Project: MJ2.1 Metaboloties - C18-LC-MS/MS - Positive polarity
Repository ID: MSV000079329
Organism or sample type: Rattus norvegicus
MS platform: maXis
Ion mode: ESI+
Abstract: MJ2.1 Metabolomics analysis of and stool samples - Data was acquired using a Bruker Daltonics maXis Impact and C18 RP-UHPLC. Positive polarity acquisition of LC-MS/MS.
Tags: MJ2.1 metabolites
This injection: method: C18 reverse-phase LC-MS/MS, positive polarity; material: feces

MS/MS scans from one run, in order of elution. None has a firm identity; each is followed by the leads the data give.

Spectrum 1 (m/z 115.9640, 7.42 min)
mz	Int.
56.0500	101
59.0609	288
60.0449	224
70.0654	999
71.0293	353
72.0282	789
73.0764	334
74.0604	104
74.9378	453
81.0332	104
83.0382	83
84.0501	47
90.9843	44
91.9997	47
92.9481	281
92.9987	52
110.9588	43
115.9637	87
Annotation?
No annotation.

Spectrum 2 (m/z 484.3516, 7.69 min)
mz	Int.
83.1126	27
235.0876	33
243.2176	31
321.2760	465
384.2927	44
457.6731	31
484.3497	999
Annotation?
Ion formula probably C27H47N3NaO3+.
Annotated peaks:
- m/z 321.2760 C19H38NaO2+ (loss of C8H9N3O)
- m/z 484.3497 C27H47N3NaO3+ (precursor)

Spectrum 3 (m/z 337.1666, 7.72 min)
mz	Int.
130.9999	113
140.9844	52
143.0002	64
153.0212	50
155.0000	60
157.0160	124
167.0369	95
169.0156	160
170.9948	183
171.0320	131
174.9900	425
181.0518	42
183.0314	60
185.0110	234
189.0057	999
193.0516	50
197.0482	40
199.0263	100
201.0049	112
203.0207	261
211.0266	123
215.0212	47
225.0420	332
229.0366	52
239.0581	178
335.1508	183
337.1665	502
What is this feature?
Likely metal adduct ion.

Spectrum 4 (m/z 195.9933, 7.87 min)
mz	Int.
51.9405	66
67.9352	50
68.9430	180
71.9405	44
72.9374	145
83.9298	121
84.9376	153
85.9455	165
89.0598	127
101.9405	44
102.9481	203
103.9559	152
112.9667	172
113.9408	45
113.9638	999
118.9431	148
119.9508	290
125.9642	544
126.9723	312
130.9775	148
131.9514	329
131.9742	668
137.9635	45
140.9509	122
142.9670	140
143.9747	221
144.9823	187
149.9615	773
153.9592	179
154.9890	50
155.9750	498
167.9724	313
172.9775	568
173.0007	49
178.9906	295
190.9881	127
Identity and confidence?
Likely inorganic or metal-containing ion.

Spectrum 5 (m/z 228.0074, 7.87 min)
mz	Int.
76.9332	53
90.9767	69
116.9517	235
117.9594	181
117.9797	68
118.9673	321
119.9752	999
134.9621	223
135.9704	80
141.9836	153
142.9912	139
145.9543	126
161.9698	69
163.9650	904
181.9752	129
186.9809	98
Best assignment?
Likely inorganic or metal-containing ion.

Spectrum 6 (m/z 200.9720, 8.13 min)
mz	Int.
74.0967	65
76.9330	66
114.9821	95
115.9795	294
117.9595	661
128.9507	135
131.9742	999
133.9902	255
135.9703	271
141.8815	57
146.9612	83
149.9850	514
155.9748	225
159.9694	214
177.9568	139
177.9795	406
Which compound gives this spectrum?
Likely inorganic or metal-containing ion.

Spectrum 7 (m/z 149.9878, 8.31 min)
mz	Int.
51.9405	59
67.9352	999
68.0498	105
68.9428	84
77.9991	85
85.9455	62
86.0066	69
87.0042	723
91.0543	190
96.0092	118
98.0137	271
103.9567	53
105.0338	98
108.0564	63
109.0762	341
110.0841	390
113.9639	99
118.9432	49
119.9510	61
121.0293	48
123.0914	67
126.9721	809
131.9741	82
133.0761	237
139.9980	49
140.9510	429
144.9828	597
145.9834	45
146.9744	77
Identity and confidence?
Unknown.

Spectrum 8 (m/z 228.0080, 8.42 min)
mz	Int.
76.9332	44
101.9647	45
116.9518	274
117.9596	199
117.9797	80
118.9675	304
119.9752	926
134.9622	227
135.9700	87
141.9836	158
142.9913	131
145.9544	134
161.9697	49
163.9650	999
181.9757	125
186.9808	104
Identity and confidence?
Likely inorganic or metal-containing ion.

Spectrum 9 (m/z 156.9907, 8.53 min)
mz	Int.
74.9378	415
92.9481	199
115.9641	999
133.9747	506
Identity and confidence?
Likely inorganic or metal-containing ion.

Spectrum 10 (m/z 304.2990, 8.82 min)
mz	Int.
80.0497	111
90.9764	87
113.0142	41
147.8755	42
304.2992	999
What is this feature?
The ion is C21H38N+.

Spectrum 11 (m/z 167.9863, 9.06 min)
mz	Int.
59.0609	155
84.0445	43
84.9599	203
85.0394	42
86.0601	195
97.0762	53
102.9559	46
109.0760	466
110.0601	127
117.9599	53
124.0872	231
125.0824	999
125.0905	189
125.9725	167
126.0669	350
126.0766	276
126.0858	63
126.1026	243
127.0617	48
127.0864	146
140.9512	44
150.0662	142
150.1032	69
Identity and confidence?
Not annotated.

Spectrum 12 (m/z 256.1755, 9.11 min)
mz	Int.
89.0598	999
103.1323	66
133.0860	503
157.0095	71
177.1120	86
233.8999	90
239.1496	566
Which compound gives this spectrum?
Likely pentaethylene glycol, OCCOCCOCCOCCOCCO or a close isomer (C10H22O6, [M+NH4]+). Class: Organooxygen compounds.
Annotated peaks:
- m/z 89.0598 C4H9O2+ (loss of C6H17NO4)
- m/z 133.0860 C6H13O3+ (loss of C4H13NO3)
- m/z 177.1120 C8H17O4+ (loss of C2H9NO2)
- m/z 239.1496 C10H23O6+ (loss of NH3)
Candidates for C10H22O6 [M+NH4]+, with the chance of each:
- 0.45 pentaethylene glycol, OCCOCCOCCOCCOCCO
- 0.55 not listed

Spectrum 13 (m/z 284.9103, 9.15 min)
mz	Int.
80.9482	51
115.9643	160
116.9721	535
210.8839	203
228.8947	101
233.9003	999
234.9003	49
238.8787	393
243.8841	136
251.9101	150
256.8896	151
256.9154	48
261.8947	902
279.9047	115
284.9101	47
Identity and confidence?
Likely inorganic or metal-containing ion.
